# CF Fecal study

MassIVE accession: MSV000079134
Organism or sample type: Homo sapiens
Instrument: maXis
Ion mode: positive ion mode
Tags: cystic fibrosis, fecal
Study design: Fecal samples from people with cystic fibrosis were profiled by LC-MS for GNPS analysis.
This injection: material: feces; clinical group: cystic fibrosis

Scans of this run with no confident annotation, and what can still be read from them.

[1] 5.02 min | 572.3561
102.0664 <16.3> 124.0801 <19.2> 133.0850 <46.0> 136.0759 <22.0>[C8H10NO+] 146.0934 <23.9> 147.1162 <11.2>[C11H15+] 155.0984 <13.0> 165.0544 <29.9>[C9H9O3+] 166.0878 <8.3> 168.1049 <23.2>
177.1115 <45.7> 182.0817 <47.2>[C9H12NO3+] 183.0813 <12.7>[C13H11O+] 185.1322 <10.2>[C14H17+] 209.1311 <16.1>[C16H17+] 211.1472 <9.1>[C16H19+] 213.1613 <9.9> 221.1382 <14.4> 227.1444 <9.6> 229.1560 <8.7>
309.1882 <13.0> 319.2410 <16.1>[C24H31+] 337.2520 <30.8>[C24H33O+] 518.3254 <100.0>[C33H44NO4+ (3 H2O lost)] 519.3304 <38.0> 536.3354 <45.7>[C33H46NO5+ (2 H2O lost)] 537.3353 <29.4> 554.3483 <20.5>[C33H48NO6+ (H2O lost)]
Call: [M+H]+ of C33H49NO7; a weak lead is Tyr-CA, CC(CCC(=O)NC(Cc1ccc(O)cc1)C(=O)O)C1CCC2C3C(O)CC4CC(O)CCC4(C)C3CC(O)C12C or something close to it. Class: Steroids and steroid derivatives.
Ranked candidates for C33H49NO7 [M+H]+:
0.16 Tyr-CA, CC(CCC(=O)NC(Cc1ccc(O)cc1)C(=O)O)C1CCC2C3C(O)CC4CC(O)CCC4(C)C3CC(O)C12C
0.84 something else

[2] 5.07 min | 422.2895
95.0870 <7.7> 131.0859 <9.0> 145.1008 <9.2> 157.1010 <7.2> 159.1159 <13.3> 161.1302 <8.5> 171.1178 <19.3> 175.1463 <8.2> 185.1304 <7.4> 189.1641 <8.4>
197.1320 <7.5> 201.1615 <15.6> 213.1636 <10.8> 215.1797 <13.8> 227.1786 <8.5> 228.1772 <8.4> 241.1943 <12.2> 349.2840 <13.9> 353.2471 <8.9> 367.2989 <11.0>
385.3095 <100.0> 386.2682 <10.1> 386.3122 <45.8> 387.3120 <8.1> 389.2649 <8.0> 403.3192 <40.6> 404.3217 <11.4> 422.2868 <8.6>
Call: Ion formula C24H40NO5+; adduct and structure open. A better scan would help confirm this. Much of the strong signal is not assigned to this ion.

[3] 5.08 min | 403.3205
95.0835 <6.8> 105.0700 <9.0>[C8H9+] 107.0848 <8.1>[C8H11+] 119.0839 <8.6> 145.1006 <12.8>[C11H13+] 147.1152 <12.2> 157.1011 <8.3>[C12H13+] 159.1184 <13.7> 161.1324 <7.7>[C12H17+] 165.1250 <6.8>
185.1347 <9.7> 187.1469 <8.4>[C14H19+] 197.1327 <8.6>[C15H17+] 199.1494 <9.4> 213.1612 <8.6> 239.1769 <7.6> 254.2030 <11.0>[C19H26+•] 255.2095 <7.4>[C19H27+] 257.1898 <8.1>[C18H25O+] 319.1560 <6.8>
323.2711 <6.6>[C24H35+ (C2H8O3 lost)] 349.2859 <14.6> 367.2982 <24.6>[C26H39O+ (2 H2O lost)] 368.2971 <11.2> 385.3088 <100.0>[C26H41O2+ (H2O lost)] 386.3126 <25.2> 387.3169 <12.7> 403.3202 <45.9>[precursor]
Call: [M+H-2H2O]+ of C26H46O5; a weak lead is CC(CCC(O)CCO)C1CCC2C3C(O)CC4CC(O)CCC4(C)C3CC(O)C12C or something close to it. Class: Steroids and steroid derivatives.

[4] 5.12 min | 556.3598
133.0864 <12.3> 147.1146 <4.8> 159.1184 <5.4> 161.1325 <6.4>[C12H17+] 163.1501 <9.1> 165.0532 <8.1> 177.1122 <13.6> 182.0805 <5.2>[C9H12NO3+] 187.1500 <4.8> 195.1375 <6.4>[C12H19O2+]
203.1794 <7.3>[C15H23+] 209.1503 <7.1> 215.1808 <6.7> 221.1378 <9.7> 229.1901 <5.4> 235.1701 <6.9>[C15H23O2+] 243.2128 <7.0> 247.1703 <8.1>[C16H23O2+] 261.1846 <6.1>[C17H25O2+] 265.1683 <6.4>
291.1683 <6.0> 339.2671 <11.4>[C24H35O+] 357.2777 <100.0>[C24H37O2+] 358.2804 <24.5> 375.2899 <13.2>[C24H39O3+] 376.2924 <4.8> 520.3380 <8.4> 521.3433 <5.2>
Call: Ion formula probably C33H50NO6+. This spectrum alone may not be enough to confirm it.

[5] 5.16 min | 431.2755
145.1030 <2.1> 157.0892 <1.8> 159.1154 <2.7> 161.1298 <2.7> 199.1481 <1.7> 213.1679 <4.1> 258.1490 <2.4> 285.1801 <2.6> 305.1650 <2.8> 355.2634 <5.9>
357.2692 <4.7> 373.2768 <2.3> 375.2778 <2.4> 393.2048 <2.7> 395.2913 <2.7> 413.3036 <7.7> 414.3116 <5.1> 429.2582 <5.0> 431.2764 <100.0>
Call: Ion formula C24H40NaO5+; adduct and structure open. A better scan would help confirm this.

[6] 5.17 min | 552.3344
102.0639 <6.5> 124.0810 <8.0> 133.0864 <11.4> 135.1155 <5.5> 149.1346 <12.1> 161.1322 <16.4>[C12H17+] 168.1059 <9.5> 175.1456 <7.4> 177.1131 <10.8> 177.1662 <7.8>
181.1205 <6.7> 195.1404 <13.5> 199.1490 <6.5>[C15H19+] 201.1631 <11.4>[C15H21+] 203.1784 <7.6>[C15H23+] 209.1560 <5.1> 215.1779 <8.4> 235.1647 <8.6> 260.0916 <5.5>[C14H14NO4+] 261.1872 <6.0>[C14H29O2S+]
275.1998 <7.3>[C18H27O2+] 355.2626 <5.5>[C24H35O2+] 357.2786 <100.0>[C24H37O2+] 358.2845 <15.4> 373.2761 <6.0>[C21H41O3S+] 375.2850 <7.1> 410.1818 <5.9> 515.2943 <5.5>
Call: Ion formula probably C30H50NO6S+. A better scan would help confirm this.

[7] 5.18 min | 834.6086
245.1531 <2.6> 337.2525 <5.0>[C24H33O+] 355.2653 <100.0> 356.2670 <29.7> 357.2697 <3.7> 373.2745 <68.8>[C24H37O3+] 374.2772 <15.0> 375.2801 <2.6> 391.2837 <4.0>[C24H39O4+] 426.3220 <55.7>[C24H44NO5+]
427.3246 <11.2> 428.3266 <2.4> 431.2772 <11.2>[C26H39O5+] 799.5695 <2.2> 817.5835 <36.7>[C48H81O10+ (NH3 lost)] 818.5847 <18.4>[C48H82O10+•] 819.5879 <5.1> 834.6076 <3.5>[precursor]
Call: Ion formula C48H84NO10+; adduct and structure open. Class: Steroids and steroid derivatives.

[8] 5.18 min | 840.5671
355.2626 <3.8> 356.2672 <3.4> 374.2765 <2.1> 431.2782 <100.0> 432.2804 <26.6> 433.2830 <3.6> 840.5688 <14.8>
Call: Ion formula probably C48H80NaO10+. The selected precursor is its M+1 isotope peak.

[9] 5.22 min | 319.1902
119.0842 <11.6> 121.0997 <6.1> 122.0721 <6.8> 137.0948 <16.6> 149.0974 <14.2> 151.0758 <8.7>[C9H11O2+] 157.1012 <6.5>[C12H13+] 165.0909 <100.0>[C10H13O2+] 166.0967 <14.2> 175.1129 <9.9>
177.0898 <12.3>[C11H13O2+] 185.0917 <6.3> 185.1334 <6.4>[C14H17+] 189.0902 <18.4>[C12H13O2+] 190.0942 <7.5> 191.1045 <13.7> 202.1001 <7.1> 203.1060 <41.0>[C13H15O2+] 205.1252 <11.4> 229.1169 <7.9>
255.1743 <7.0>[C18H23O+ (CH2O2 + H2O lost)] 268.1541 <8.3> 273.1512 <8.6> 283.1689 <31.2>[C19H23O2+ (2 H2O lost)] 291.1611 <7.5> 301.1791 <49.0>[C19H25O3+ (H2O lost)] 302.1861 <11.7>[C19H26O3+•] 319.1918 <25.8>[precursor]
Call: Likely formula C19H26O4 ([M+H]+, ion C19H27O4+).
Ranked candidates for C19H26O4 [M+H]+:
0.12 Cc1c(C)c2c(c(C)c1O)C=CC(C)(CCCC(C)C(=O)O)O2 (in silico)
0.88 something else

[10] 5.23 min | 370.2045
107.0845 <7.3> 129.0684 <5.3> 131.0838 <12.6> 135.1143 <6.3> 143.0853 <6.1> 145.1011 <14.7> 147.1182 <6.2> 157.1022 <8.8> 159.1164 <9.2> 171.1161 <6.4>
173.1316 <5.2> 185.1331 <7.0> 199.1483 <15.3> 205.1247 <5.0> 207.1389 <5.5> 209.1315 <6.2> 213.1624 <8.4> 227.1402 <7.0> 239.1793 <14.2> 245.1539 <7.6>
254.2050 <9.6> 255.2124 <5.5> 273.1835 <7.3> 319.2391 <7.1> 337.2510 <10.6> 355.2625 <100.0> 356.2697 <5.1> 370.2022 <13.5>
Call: Ion formula probably C19H32NO4S+. A better scan would help confirm this. Much of the strong signal is not assigned to this ion.

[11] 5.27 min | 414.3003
93.0687 <6.1> 105.0672 <7.1> 109.1007 <6.3>[C8H13+] 121.1013 <9.1>[C9H13+] 135.1162 <8.6>[C10H15+] 145.1008 <8.9>[C11H13+] 147.1180 <13.9> 149.1295 <11.6> 159.1170 <12.3>[C12H15+] 161.1355 <10.4>
171.1163 <10.5>[C13H15+] 175.1471 <15.4>[C13H19+] 189.1605 <6.0> 201.1596 <9.7> 207.1353 <8.6> 215.1788 <10.2>[C16H23+] 229.1952 <7.9>[C17H25+] 241.1890 <6.3> 253.1985 <6.0> 261.1887 <5.6>
275.1971 <7.9> 339.2668 <7.8>[C24H35O+ (C2H5NO2 lost)] 357.2793 <100.0>[C24H37O2+ (C2H3NO lost)] 358.2788 <7.9> 363.3025 <9.9> 375.2912 <8.4>[C24H39O3+ (C2HN lost)] 381.3162 <30.7> 399.3220 <9.9>
Call: Ion formula probably C26H40NO3+.

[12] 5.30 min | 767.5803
133.0853 <8.9> 135.1171 <7.8>[C10H15+] 147.1181 <4.2> 159.0916 <3.8> 161.1335 <4.4> 173.1292 <4.0> 177.1134 <5.5> 181.1185 <3.9> 195.1412 <4.8> 201.1616 <7.6>
207.1348 <5.3> 214.9535 <4.4> 215.1770 <4.2> 221.1387 <8.3> 239.1747 <4.1> 261.1801 <3.9> 275.1948 <7.3> 283.2077 <4.3> 299.1386 <6.7> 301.2155 <4.9>[C20H29O2+]
321.2630 <4.4>[C17H37O5+] 339.2681 <9.9>[C24H35O+] 357.2776 <100.0>[C24H37O2+] 358.2788 <23.3> 359.2983 <3.8> 375.2879 <10.5>[C24H39O3+] 425.2895 <3.9> 475.1739 <5.2>
Call: Likely formula C48H78O7 ([M+H]+, ion C48H79O7+). A better scan would help confirm this.
Ranked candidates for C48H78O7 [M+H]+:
0.06 CC(CCC(=O)OC1CCC2(C)C(C1)CC(O)C1C2CCC2(C)C(C(C)CCC(=O)O)CCC12)C1CCC2C3C(O)CC4CC(O)CCC4(C)C3CCC12C
0.04 CC(CCC(=O)OC1CCC2(C)C(CCC3C2CC(O)C2(C)C(C(C)CCC(=O)O)CCC32)C1)C1CCC2C3CCC4CC(O)CCC4(C)C3CC(O)C12C
0.90 something else

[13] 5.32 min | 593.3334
124.0757 <6.9>[C7H10NO+] 164.0719 <2.5> 180.1024 <100.0>[C10H14NO2+] 181.1055 <8.0> 303.1709 <71.3>[C17H23N2O3+] 304.1740 <10.8> 343.1658 <9.5>[C19H23N2O4+] 344.1713 <7.7> 357.2783 <20.4>[C24H37O2+] 358.2825 <11.9>
359.2846 <2.1> 468.2483 <10.2>[C26H34N3O5+] 469.2522 <3.1> 593.3315 <10.2>[precursor]
Call: [M+H]+ of C33H44N4O6; best candidate, uncertain: Urobilinogen, CCC1=C(C)C(Cc2[nH]c(Cc3[nH]c(CC4NC(=O)C(C)=C4CC)c(C)c3CCC(=O)O)c(CCC(=O)O)c2C)NC1=O. Class: Tetrapyrroles and derivatives.
Ranked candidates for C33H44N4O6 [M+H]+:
0.63 Urobilinogen, CCC1=C(C)C(Cc2[nH]c(Cc3[nH]c(CC4NC(=O)C(C)=C4CC)c(C)c3CCC(=O)O)c(CCC(=O)O)c2C)NC1=O
0.06 CCC1=C(C)C(Cc2[nH]c(Cc3[nH]c(CC4NC(=O)C(CC)=C4C)c(C)c3CCC(=O)O)c(CCC(=O)O)c2C)NC1=O
0.31 something else

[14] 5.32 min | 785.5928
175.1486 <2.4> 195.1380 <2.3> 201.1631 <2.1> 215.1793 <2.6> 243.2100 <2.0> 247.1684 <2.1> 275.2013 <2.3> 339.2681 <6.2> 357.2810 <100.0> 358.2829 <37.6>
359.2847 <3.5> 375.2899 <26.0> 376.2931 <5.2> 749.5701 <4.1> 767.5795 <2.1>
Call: Ion formula C48H81O8+; adduct and structure open.

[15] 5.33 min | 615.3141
121.1002 <5.5>[C9H13+] 133.0301 <7.0> 133.0847 <10.8> 146.0599 <8.0>[C9H8NO+] 146.0932 <11.5> 147.0634 <8.1>[C5H8N4Na+] 155.0999 <13.9> 175.1452 <8.1> 177.1147 <13.9> 190.0811 <10.7>[C6H12N3O4+]
191.0845 <11.3>[C15H11+] 202.0845 <56.7>[C10H13NNaO2+] 203.0849 <6.8> 221.1125 <5.9>[C8H17N2O5+] 221.1370 <13.6> 253.1988 <8.1>[C11H26N4NaO+] 265.1589 <5.5>[C19H21O+] 276.1477 <9.6> 313.1511 <68.5> 314.1570 <18.5>
315.1681 <12.4> 325.1511 <23.5> 357.2810 <7.9> 367.1577 <7.1>[C14H24N4NaO6+] 383.3297 <17.2> 384.3372 <5.7> 613.2855 <11.9> 615.3159 <100.0>[precursor]
Call: Likely formula C33H44N4O6 ([M+Na]+, ion C33H44N4NaO6+). Class: Tetrapyrroles and derivatives.
Ranked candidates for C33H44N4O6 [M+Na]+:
0.47 Urobilinogen, CCC1=C(C)C(Cc2[nH]c(Cc3[nH]c(CC4NC(=O)C(C)=C4CC)c(C)c3CCC(=O)O)c(CCC(=O)O)c2C)NC1=O
0.53 something else

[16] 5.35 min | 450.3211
119.0879 <5.6> 133.0998 <3.7> 137.0983 <3.7> 145.1003 <3.7> 147.1195 <7.1> 149.1330 <5.3>[C11H17+] 158.0824 <7.9> 159.1173 <8.2>[C12H15+] 161.1301 <10.7> 162.1323 <4.1>
173.1336 <4.2> 211.1476 <5.3>[C16H19+] 215.1798 <6.1>[C16H23+] 225.1628 <4.0> 229.1572 <7.7>[C16H21O+] 241.2000 <4.5> 243.2128 <4.3> 306.2022 <6.5> 321.2596 <5.2>[C24H33+] 339.2657 <10.4>
340.2738 <3.6> 357.2754 <10.3> 414.3001 <100.0>[C26H40NO3+ (2 H2O lost)] 415.3005 <26.0> 431.3073 <3.7> 432.3102 <14.5>[C26H42NO4+ (H2O lost)] 448.3085 <4.4> 450.3145 <4.1>
Call: Likely formula C26H43NO5 ([M+H]+, ion C26H44NO5+). Class: Steroids and steroid derivatives. A better scan would help confirm this.
Ranked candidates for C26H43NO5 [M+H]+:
0.30 glycodeoxycholic acid, CC(CCC(=O)NCC(=O)O)C1CCC2C3CCC4CC(O)CCC4(C)C3CC(O)C12C
0.04 CC(CCC(=O)NCC(=O)O)C1CCC2C3C(O)CC4C(O)CCCC4(C)C3CCC12C
0.03 Glycohyodeoxycholic acid, CC(CCC(=O)NCC(=O)O)C1CCC2C3CC(O)C4CC(O)CCC4(C)C3CCC12C
0.63 something else

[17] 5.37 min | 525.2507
105.0694 <9.5>[C8H9+] 121.1000 <9.0> 123.1173 <6.0>[C9H15+] 127.0387 <6.2>[C6H7O3+] 133.0994 <14.7> 143.0847 <12.7>[C11H11+] 144.0862 <9.0> 145.1007 <8.9>[C11H13+] 147.1156 <13.1> 149.1305 <5.9>
157.1004 <40.1>[C12H13+] 159.1165 <17.0>[C12H15+] 171.1168 <7.5>[C13H15+] 180.1033 <13.1> 185.1321 <7.5>[C14H17+] 199.1506 <8.4>[C12H23S+] 211.1463 <8.2> 253.1946 <58.1>[C19H25+] 254.1982 <19.0> 351.1614 <80.4>[C19H27O4S+]
352.1648 <23.9> 353.1588 <10.5>[C18H25O7+] 357.2805 <10.3> 371.0909 <8.8> 409.2660 <9.5> 479.2450 <13.0>[C26H39O6S+ (CH2O2 lost)] 507.2328 <20.6> 525.2513 <100.0>[precursor]
Call: Likely formula C27H40O8S ([M+H]+, ion C27H41O8S+).
Ranked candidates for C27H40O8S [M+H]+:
0.11 CC1C2C(CC3C4CC=C5CC(OS(=O)(=O)O)CCC5(C)C4CCC32C)OC12CCC(C(=O)O)CO2 (in silico)
0.03 CC1C2C(CC3C4CC=C5CC(OS(=O)(=O)O)CCC5(C)C4CCC32C)OC12CCC(C)(C(=O)O)O2 (in silico)
0.86 something else

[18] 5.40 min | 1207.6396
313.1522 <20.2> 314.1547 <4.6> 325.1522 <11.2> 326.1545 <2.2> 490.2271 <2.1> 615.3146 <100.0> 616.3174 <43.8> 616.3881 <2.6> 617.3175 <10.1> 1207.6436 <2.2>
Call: Ion formula C66H88N8NaO12+; adduct and structure open. Much of the strong signal is not assigned to this ion.

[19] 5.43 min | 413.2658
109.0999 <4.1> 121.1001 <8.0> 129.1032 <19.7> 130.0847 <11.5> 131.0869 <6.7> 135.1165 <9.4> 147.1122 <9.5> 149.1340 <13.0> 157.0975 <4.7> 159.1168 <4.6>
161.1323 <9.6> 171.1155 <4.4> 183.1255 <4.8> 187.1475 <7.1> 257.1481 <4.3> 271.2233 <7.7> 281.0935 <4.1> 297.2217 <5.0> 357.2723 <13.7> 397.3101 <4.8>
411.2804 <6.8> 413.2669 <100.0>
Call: Low-mass fragments fit 161.1323 C12H17+, 159.1168 C12H15+, 147.1122 C6H15N2O2+, 135.1165 C10H15+.
